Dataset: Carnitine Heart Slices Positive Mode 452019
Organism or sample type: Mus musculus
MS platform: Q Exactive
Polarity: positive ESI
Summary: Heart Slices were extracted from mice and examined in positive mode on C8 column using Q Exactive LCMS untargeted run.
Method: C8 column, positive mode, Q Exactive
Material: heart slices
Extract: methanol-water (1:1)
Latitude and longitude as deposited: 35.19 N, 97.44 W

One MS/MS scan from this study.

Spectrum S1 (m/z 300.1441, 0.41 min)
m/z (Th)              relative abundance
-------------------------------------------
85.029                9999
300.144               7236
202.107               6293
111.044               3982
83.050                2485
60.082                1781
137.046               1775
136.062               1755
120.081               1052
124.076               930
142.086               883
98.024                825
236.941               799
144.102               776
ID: Tentative composition C14H22NO6+. Estimated probability 0.54.
Candidates for C14H21NO6 [M+H]+, with the chance of each: C=C(CC(=O)O)C(=C)C(=O)OC(CC(=O)[O-])C[N+](C)(C)C (0.12); none of these (0.88)
Annotated peaks: m/z 60.082 C3H10N+; m/z 83.050 C5H7O+; m/z 85.029 C4H5O2+; m/z 98.024 C4H4NO2+; m/z 111.044 C6H7O2+; m/z 120.081 C8H10N+; m/z 124.076 C7H10NO+; m/z 137.046 C4H9O5+; m/z 142.086 C7H12NO2+; m/z 144.102 C7H14NO2+; m/z 202.107 C9H16NO4+; m/z 300.144 C14H22NO6+ precursor
